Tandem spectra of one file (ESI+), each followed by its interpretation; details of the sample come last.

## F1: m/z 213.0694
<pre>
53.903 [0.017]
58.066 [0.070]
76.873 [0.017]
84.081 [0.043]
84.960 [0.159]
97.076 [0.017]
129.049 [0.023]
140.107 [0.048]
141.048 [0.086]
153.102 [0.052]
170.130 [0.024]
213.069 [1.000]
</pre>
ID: By mass alone: 153.102 C8H13N2O+, 97.076 C5H9N2+, 84.081 C5H10N+, 58.066 C3H8N+. Commonly read as 84.081 (lysine or pipecolate immonium), though other structures fit. No formula scored well. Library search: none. Retention 31 s.

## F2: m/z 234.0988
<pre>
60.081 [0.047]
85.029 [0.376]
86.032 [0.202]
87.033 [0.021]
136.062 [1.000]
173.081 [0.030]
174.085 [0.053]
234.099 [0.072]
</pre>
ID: Assigned ions: 136.062 C5H6N5+, 85.029 C4H5O2+. Best ion formula, uncertain: C10H12N5O2+. Retention 40 s.

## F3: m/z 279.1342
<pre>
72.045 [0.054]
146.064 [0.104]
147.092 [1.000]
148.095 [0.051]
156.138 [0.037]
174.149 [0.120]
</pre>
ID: Losses from the precursor: C5H8O4 to 147.092. Peaks explained: 147.092 C9H11N2+, 72.045 C3H6NO+. Best ion formula, uncertain: C14H19N2O4+. Class: Nucleoside and nucleotide analogues. Retention 113 s.
Possible structures for C14H18N2O4 [M+H]+ (probability): alpha-ribazole, Cc1cc2ncn(C3OC(CO)C(O)C3O)c2cc1C 0.50; not listed 0.50

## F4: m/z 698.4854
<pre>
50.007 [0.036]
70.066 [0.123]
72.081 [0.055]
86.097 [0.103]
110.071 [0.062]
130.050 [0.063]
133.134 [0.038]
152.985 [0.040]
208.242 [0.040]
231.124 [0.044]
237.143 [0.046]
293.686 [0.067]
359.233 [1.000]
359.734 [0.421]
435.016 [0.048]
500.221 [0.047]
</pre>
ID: By mass alone: 130.050 C5H8NO3+, 110.071 C5H8N3+, 86.097 C5H12N+, 72.081 C4H10N+, 70.066 C4H8N+. No formula scored well. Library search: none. Retention 201 s.

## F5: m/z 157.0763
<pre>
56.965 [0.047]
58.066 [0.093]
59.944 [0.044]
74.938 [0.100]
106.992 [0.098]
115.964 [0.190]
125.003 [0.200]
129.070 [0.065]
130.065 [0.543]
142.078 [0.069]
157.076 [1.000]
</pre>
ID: Losses from the precursor: HCN to 130.065. Best ion formula, uncertain: C10H9N2+. Retention 212 s.

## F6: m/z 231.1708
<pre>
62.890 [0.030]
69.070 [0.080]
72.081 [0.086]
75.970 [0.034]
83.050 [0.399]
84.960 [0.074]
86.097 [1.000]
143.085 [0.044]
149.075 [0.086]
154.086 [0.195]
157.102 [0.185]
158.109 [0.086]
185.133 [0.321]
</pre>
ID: Fragment formulas: 86.097 C5H12N+, 83.050 C5H7O+. Likely formula C11H22N2O3 ([M+H]+, ion C11H23N2O3+). Retention 219 s.
Possible structures for C11H22N2O3 [M+H]+ (probability): Leucylvaline, CC(C)CC(N)C(=O)NC(C(=O)O)C(C)C 0.13; not listed 0.87

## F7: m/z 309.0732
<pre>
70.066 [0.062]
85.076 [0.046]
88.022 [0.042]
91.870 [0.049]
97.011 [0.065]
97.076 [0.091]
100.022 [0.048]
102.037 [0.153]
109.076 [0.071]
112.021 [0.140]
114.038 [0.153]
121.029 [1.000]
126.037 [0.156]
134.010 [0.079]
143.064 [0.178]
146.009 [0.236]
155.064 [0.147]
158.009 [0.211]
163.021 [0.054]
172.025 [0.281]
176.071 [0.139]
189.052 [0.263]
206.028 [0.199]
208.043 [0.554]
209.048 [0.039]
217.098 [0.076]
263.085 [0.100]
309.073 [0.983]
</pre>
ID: Formula candidates: C14H17N2O2S2+, score 0.76. Top candidate: [M+H]+ of C14H16N2O2S2. Assuming C14H17N2O2S2+: main product ions: 208.043 C10H10NO2S+, 121.029 C7H5O2+. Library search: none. Retention 250 s.

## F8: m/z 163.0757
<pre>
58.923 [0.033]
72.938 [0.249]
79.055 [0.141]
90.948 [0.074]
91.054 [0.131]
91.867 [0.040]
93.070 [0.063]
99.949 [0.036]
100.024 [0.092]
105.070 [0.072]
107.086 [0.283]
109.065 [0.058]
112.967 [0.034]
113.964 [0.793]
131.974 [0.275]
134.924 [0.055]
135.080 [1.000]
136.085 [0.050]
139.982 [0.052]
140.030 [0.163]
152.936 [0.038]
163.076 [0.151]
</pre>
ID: Losses from the precursor: CO to 135.080. The ion is C10H11O2+. This scan alone may not settle the call. Retention 321 s.

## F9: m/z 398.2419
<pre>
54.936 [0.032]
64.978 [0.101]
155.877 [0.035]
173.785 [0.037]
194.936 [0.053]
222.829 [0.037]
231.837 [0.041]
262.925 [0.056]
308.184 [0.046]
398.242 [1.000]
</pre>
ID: The ion is C21H33N3NaO3+. Another ion of the same compound would help confirm this. Retention 321 s.

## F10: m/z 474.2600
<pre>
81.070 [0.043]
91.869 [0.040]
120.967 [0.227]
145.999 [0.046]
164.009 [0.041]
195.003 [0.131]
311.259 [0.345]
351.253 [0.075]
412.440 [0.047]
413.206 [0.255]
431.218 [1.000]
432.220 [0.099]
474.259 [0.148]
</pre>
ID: Fragments: 431.218 C19H37NaO7P+, 413.206 C19H35NaO6P+, 311.259 C19H35O3+, 195.003 C3H9NaO6P+, 145.999 C2H6NNaO3P+, 81.070 C6H9+. Tentatively the lipid LPE 16:1 (C21H42NO7P, [M+Na]+). Retention 348 s.

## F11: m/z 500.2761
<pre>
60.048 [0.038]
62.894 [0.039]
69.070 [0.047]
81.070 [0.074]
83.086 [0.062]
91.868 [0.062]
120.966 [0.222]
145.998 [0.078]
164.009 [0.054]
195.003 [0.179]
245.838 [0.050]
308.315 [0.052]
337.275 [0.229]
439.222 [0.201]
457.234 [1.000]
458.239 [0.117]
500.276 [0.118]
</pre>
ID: Peaks explained: 457.234 C21H39NaO7P+, 337.275 C21H37O3+. Tentatively the lipid LPE 18:2 (C23H44NO7P, [M+Na]+). Retention 360 s.

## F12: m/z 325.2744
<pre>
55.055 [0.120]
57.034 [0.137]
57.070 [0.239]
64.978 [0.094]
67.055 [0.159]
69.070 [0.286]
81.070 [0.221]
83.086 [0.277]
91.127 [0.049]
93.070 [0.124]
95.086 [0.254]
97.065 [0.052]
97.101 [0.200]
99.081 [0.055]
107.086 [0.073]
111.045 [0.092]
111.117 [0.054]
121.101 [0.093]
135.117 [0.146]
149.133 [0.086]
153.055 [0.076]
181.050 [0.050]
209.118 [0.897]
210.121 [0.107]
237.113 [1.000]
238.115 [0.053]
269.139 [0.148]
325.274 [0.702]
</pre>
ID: By mass alone: 135.117 C10H15+, 97.101 C7H13+, 95.086 C7H11+, 83.086 C6H11+, 81.070 C6H9+, 69.070 C5H9+, 67.055 C5H7+, 57.070 C4H9+. No formula scored well. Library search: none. Retention 361 s.

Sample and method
Organism: Pseudomonas psychrophila
Mass spectrometer: Q Exactive
Preparation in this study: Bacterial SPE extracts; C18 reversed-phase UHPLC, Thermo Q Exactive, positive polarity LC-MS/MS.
Method: C18 RP, positive, Q Exactive
Dataset: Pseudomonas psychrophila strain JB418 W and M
Keywords: bacteria, cheese culture
